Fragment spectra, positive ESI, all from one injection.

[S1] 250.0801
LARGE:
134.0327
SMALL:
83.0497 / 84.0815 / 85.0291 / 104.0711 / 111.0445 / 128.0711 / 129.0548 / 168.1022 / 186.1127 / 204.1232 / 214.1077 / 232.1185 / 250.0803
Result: Tentatively Deoxycytidine, N=c1ccn(C2CC(O)C(CO)O2)c(O)n1 or a related isomer (C9H13N3O4, [M+Na]+). Observed at 32 s.
Assigned peaks: 85.0291: C4H5O2+ (C5H8N3NaO2 lost); 104.0711: C4H10NO2+ (C5H3N2NaO2 lost); 111.0445: C6H7O2+ (C3H6N3NaO2 lost); 129.0548: C6H9O3+ (C3H4N3NaO lost); 134.0327: C4H5N3NaO+ (C5H8O3 lost); 250.0803: C9H13N3NaO4+ (precursor)
Possible structures for C9H13N3O4 [M+Na]+ (probability): Deoxycytidine, N=c1ccn(C2CC(O)C(CO)O2)c(O)n1 48%; Pentopyranine-C, N=c1ccn(C2OCC(O)CC2O)c(O)n1 4%; CC1OC(n2ccc(N)nc2=O)C(O)C1O 4%; not listed 44%

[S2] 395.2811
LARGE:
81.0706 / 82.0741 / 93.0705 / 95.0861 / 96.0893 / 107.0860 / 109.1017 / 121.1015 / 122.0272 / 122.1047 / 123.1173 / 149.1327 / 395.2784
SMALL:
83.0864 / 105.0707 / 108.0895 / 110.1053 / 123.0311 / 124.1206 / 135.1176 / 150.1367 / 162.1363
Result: Ion C23H40NO2S+, likely [M+H]+ of C23H39NO2S; structure open. Class: Prenol lipids. What was isolated is the M+1 isotope of that ion. Observed at 568 s.

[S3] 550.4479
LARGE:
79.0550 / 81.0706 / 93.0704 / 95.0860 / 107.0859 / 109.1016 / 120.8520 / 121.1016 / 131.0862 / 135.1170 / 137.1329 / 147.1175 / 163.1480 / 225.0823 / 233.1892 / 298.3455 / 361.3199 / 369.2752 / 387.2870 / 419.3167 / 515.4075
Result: Ion formula probably C33H60NO5+. Observed at 649 s.
Assigned peaks: 79.0550: C6H7+; 81.0706: C6H9+; 93.0704: C7H9+; 95.0860: C7H11+; 107.0859: C8H11+; 109.1016: C8H13+; 121.1016: C9H13+; 131.0862: C10H11+; 135.1170: C10H15+; 137.1329: C10H17+; 147.1175: C11H15+; 163.1480: C12H19+; 419.3167: C26H43O4+ (C7H17NO lost)

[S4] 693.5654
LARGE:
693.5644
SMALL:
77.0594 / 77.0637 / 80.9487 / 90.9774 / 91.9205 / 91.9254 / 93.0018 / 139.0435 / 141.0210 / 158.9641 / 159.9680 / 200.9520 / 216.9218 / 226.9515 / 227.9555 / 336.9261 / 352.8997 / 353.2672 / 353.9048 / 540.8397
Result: Likely inorganic or metal-containing ion. Observed at 827 s.

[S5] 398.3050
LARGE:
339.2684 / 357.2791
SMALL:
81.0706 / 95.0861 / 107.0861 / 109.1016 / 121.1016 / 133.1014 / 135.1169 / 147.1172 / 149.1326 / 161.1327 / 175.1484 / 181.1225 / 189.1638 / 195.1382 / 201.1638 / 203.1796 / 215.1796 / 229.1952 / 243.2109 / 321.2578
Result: Ion formula probably C26H40NO2+. Observed at 535 s.
Assigned peaks: 81.0706: C6H9+; 95.0861: C7H11+; 107.0861: C8H11+; 109.1016: C8H13+; 121.1016: C9H13+; 133.1014: C10H13+; 135.1169: C10H15+; 147.1172: C11H15+; 149.1326: C11H17+; 161.1327: C12H17+; 175.1484: C13H19+; 181.1225: C11H17O2+; 189.1638: C14H21+; 195.1382: C12H19O2+; 201.1638: C15H21+ (C11H19NO2 lost); 203.1796: C15H23+ (C11H17NO2 lost); 215.1796: C16H23+ (C10H17NO2 lost); 229.1952: C17H25+ (C9H15NO2 lost); 243.2109: C18H27+ (C8H13NO2 lost); 321.2578: C24H33+ (C2H7NO2 lost); 339.2684: C24H35O+ (C2H5NO lost); 357.2791: C24H37O2+ (C2H3N lost)
Possible structures for C26H43NO4 [M+H-2H2O]+ (probability): CC(=O)NC1CC2CC(O)CCC2(C)C2CCC3(C)C(C(C)CCC(=O)O)CCC3C12 10%; CC(=O)NC1CCC2(C)C(C1)CC(O)C1C2CCC2(C)C(C(C)CCC(=O)O)CCC12 (in silico) 7%; not listed 83%

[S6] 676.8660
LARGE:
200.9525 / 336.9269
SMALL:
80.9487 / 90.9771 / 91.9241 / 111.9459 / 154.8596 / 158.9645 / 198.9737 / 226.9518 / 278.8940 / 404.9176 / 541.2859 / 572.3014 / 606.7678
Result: Likely inorganic or metal-containing ion. Observed at 829 s.

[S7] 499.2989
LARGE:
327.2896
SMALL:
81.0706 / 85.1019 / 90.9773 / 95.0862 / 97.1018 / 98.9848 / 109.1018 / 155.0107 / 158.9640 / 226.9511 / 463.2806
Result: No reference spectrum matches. Formula: undetermined. Fragments with one fitting formula: 109.1018 C8H13+, 95.0862 C7H11+. Observed at 591 s.

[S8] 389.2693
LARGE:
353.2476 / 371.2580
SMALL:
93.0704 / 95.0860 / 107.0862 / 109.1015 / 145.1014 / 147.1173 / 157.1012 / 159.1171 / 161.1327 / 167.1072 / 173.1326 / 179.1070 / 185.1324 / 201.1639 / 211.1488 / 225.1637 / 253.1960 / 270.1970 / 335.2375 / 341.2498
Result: [M+H-2H2O]+ of C24H40O6; probably CC(CCC(=O)O)C1CCC2C3C(O)C(O)C4CC(O)CCC4(C)C3CC(O)C12C or a near isomer. Observed at 320 s.
Assigned peaks: 93.0704: C7H9+; 95.0860: C7H11+; 107.0862: C8H11+; 109.1015: C8H13+; 145.1014: C11H13+; 147.1173: C11H15+; 157.1012: C12H13+; 159.1171: C12H15+; 161.1327: C12H17+; 167.1072: C10H15O2+; 173.1326: C13H17+; 179.1070: C11H15O2+; 185.1324: C14H17+; 201.1639: C15H21+ (C9H16O4 lost); 211.1488: C16H19+ (C8H18O4 lost); 225.1637: C17H21+ (C7H16O4 lost); 253.1960: C19H25+ (C5H12O4 lost); 335.2375: C24H31O+ (3 H2O lost); 341.2498: C23H33O2+ (CH4O2 lost); 353.2476: C24H33O2+ (2 H2O lost); 371.2580: C24H35O3+ (H2O lost)
Possible structures (probability): 3beta,7alpha,12alpha-Trihydroxychol-5-en-24-oic Acid, CC(CCC(=O)O)C1CCC2C3C(O)C=C4CC(O)CCC4(C)C3CC(O)C12C as [M+H-H2O]+ 11%; CC(CCC(=O)O)C1CCC2C3C(O)C(O)C4CC(O)CCC4(C)C3CC(O)C12C as [M+H-2H2O]+ 5%; CC(CCC(=O)O)C1CCC2C3C(=O)C(O)C4CC(O)CCC4(C)C3CCC12C as [M+H-H2O]+ 4%; not listed 80%

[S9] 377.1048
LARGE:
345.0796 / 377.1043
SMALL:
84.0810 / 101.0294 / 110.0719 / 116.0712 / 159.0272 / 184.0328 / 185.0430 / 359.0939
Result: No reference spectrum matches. Formula: undetermined. Precursor loses CH4O to 345.0796. Fragments with one fitting formula: 116.0712 C5H10NO2+. Observed at 31 s.

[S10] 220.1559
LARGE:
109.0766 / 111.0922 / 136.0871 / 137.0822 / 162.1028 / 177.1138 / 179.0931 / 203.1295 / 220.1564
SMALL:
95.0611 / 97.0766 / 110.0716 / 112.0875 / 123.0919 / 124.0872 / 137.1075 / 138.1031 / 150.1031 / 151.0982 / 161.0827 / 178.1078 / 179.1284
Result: Ion formula probably C11H18N5+. Observed at 681 s.
Assigned peaks: 95.0611: C5H7N2+ (C6H11N3 lost); 97.0766: C5H9N2+ (C6H9N3 lost); 109.0766: C6H9N2+ (C5H9N3 lost); 110.0716: C5H8N3+ (C6H10N2 lost); 111.0922: C6H11N2+ (C5H7N3 lost); 112.0875: C5H10N3+ (C6H8N2 lost); 123.0919: C7H11N2+ (C4H7N3 lost); 124.0872: C6H10N3+ (C5H8N2 lost); 136.0871: C7H10N3+ (C4H8N2 lost); 137.0822: C6H9N4+ (C5H9N lost); 137.1075: C8H13N2+ (C3H5N3 lost); 138.1031: C7H12N3+ (C4H6N2 lost); 150.1031: C8H12N3+ (C3H6N2 lost); 151.0982: C7H11N4+ (C4H7N lost); 161.0827: C8H9N4+ (C3H9N lost); 162.1028: C9H12N3+ (C2H6N2 lost); 203.1295: C11H15N4+ (NH3 lost); 220.1564: C11H18N5+ (precursor)

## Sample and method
Sample origin: Mus musculus
Acquired on: Q Exactive
Time: day 82
Method: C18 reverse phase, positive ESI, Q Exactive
Extract: methanol-water (4:1)
Material: feces
Treatment: normal chow diet (control)
Health: healthy
Study: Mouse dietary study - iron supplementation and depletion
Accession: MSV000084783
